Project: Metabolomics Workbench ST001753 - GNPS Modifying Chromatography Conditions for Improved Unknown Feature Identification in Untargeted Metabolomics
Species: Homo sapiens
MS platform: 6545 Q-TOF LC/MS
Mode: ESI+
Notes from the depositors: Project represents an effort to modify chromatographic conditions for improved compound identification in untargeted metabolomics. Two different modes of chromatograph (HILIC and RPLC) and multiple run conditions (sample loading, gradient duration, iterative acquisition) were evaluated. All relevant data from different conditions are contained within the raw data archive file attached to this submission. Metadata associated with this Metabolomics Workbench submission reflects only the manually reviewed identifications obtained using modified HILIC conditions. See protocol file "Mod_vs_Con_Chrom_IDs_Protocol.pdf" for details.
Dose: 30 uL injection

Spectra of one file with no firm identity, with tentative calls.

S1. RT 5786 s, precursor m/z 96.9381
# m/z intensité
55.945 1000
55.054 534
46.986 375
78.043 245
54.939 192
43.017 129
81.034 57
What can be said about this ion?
No confident formula. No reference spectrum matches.

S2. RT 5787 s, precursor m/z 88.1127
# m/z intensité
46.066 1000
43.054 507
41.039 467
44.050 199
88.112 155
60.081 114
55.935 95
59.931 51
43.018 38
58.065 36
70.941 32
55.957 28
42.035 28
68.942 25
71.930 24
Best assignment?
Tentative composition C5H14N+. Likely class: Organonitrogen compounds. May be an in-source fragment.
Assigned peaks: 41.039 C3H5+ (loss of C2H9N); 43.054 C3H7+ (loss of C2H7N); 44.050 C2H6N+ (loss of C3H8); 46.066 C2H8N+ (loss of C3H6); 60.081 C3H10N+ (loss of C2H4); 88.112 C5H14N+ (precursor)

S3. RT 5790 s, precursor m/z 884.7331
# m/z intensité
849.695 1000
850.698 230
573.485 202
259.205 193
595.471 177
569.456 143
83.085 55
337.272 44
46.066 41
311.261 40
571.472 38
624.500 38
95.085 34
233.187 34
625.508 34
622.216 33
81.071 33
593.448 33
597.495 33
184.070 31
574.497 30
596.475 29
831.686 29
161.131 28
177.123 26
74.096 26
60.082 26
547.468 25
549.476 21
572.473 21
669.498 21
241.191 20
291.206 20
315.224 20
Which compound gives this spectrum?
Tentative composition C55H98NO7+.
Assigned peaks: 83.085 C6H11+; 259.205 C18H27O+; 337.272 C21H37O3+; 569.456 C37H61O4+; 573.485 C37H65O4+; 595.471 C39H63O4+; 849.695 C55H93O6+ (loss of H2O + NH3)

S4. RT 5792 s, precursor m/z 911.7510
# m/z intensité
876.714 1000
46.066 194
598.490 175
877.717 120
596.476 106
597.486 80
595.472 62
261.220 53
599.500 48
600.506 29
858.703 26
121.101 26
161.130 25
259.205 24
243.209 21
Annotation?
Tentative composition C57H100NO7+. The selected precursor is its M+1 isotope peak.

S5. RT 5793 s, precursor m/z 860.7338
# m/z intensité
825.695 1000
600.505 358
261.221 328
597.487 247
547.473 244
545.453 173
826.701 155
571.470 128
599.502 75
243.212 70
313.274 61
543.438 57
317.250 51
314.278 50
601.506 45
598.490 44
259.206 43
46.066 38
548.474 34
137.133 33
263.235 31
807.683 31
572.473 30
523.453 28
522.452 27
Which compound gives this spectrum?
Tentative composition C53H98NO7+.
Assigned peaks: 243.212 C18H27+; 259.206 C18H27O+; 261.221 C18H29O+; 313.274 C19H37O3+; 543.438 C35H59O4+; 545.453 C35H61O4+; 547.473 C35H63O4+; 571.470 C37H63O4+; 599.502 C39H67O4+; 825.695 C53H93O6+ (loss of H2O + NH3)

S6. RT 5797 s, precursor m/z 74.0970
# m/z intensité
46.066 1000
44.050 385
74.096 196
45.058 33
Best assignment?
The ion is C4H12N+. May be an in-source fragment.
Assigned peaks: 44.050 C2H6N+ (loss of C2H6); 46.066 C2H8N+ (loss of C2H4); 74.096 C4H12N+ (precursor)

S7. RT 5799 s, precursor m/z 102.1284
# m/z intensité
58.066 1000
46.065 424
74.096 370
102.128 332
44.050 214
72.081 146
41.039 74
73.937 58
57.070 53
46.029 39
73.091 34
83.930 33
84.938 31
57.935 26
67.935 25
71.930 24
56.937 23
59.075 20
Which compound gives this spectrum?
[M+H]+ of C6H15N, probably Triethylamine, CCN(CC)CC. Likely class: Organonitrogen compounds.
Assigned peaks: 41.039 C3H5+ (loss of C3H11N); 44.050 C2H6N+ (loss of C4H10); 46.065 C2H8N+ (loss of C4H8); 57.070 C4H9+ (loss of C2H7N); 58.066 C3H8N+ (loss of C3H8); 72.081 C4H10N+ (loss of C2H6); 74.096 C4H12N+ (loss of C2H4); 102.128 C6H16N+ (precursor)
Chance of each structure for C6H15N [M+H]+: 0.80 Triethylamine, CCN(CC)CC; 0.20 not listed

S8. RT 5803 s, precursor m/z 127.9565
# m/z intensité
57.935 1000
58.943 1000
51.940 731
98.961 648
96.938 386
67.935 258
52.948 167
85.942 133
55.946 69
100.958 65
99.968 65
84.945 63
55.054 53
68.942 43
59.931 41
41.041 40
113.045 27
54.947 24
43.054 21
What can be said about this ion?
Reads as inorganic or metal-containing ion.

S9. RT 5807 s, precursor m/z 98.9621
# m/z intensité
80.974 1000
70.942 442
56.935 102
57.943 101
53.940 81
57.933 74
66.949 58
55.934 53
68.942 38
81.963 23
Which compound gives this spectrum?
Reads as inorganic or metal-containing ion.

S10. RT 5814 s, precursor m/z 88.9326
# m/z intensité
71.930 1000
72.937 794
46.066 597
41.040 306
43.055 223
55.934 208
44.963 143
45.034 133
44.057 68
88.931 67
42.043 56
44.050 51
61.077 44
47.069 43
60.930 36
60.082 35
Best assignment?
Reads as iron adduct ion (FeHO2+).

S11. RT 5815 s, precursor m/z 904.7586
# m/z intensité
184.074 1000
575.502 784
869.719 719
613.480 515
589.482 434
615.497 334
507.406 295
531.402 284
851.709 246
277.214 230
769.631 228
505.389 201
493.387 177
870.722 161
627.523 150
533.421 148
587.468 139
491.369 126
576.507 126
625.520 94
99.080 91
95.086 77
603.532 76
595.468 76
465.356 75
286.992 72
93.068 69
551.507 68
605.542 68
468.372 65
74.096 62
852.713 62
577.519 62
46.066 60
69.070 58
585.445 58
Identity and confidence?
Neutral losses: H2O + NH3 to 869.719. Low-mass fragments fit 95.086 C7H11+, 74.096 C4H12N+, 69.070 C5H9+, 46.066 C2H8N+. No confident formula. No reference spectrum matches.

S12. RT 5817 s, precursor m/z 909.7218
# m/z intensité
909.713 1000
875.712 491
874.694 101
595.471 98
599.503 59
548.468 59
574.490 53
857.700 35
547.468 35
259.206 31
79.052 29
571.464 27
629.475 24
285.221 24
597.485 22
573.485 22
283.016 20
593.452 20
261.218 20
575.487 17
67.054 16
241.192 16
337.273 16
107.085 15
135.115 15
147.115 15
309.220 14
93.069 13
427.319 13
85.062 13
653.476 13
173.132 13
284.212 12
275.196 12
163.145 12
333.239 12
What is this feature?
Tentative composition C55H98NaO8+. This ion alone may not settle the call.

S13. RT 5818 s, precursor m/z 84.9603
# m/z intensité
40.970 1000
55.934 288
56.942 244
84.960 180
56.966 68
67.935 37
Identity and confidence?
Reads as inorganic or metal-containing ion.

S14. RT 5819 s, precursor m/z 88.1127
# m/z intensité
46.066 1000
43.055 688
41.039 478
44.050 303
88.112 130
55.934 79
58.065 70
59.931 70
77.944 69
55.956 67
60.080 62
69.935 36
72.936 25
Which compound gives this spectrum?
Ion C5H14N+, likely [M+H]+ of C5H13N; structure open. Likely class: Organonitrogen compounds.
Assigned peaks: 41.039 C3H5+ (loss of C2H9N); 43.055 C3H7+ (loss of C2H7N); 44.050 C2H6N+ (loss of C3H8); 46.066 C2H8N+ (loss of C3H6); 58.065 C3H8N+ (loss of C2H6); 60.080 C3H10N+ (loss of C2H4); 88.112 C5H14N+ (precursor)
Chance of each structure for C5H13N [M+H]+: 0.16 N-ethylpropan-1-amine, CCCNCC; 0.08 N,N-dimethylpropan-1-amine, CCCN(C)C; 0.04 N-ethylpropan-2-amine, CCNC(C)C; 0.03 methanidyl-methyl-propan-2-ylazanium, [CH2-][NH+](C)C(C)C; 0.69 not listed

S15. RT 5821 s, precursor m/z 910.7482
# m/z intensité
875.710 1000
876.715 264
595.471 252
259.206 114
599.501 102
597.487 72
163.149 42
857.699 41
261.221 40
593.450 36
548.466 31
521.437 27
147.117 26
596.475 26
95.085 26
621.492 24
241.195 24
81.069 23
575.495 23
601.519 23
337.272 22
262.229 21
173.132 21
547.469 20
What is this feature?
Tentative composition C57H100NO7+.
Assigned peaks: 163.149 C12H19+; 259.206 C18H27O+; 595.471 C39H63O4+; 597.487 C39H65O4+; 599.501 C39H67O4+; 857.699 C57H93O5+ (loss of 2 H2O + NH3); 875.710 C57H95O6+ (loss of H2O + NH3)

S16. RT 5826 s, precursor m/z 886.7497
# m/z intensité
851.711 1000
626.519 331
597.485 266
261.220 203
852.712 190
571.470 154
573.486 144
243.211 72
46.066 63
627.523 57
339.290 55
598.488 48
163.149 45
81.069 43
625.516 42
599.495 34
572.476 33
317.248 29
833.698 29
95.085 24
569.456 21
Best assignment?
Tentative composition C55H100NO7+.
Assigned peaks: 81.069 C6H9+; 243.211 C18H27+; 261.220 C18H29O+; 339.290 C21H39O3+; 571.470 C37H63O4+; 573.486 C37H65O4+; 597.485 C39H65O4+; 625.516 C41H69O4+; 851.711 C55H95O6+ (loss of H2O + NH3)
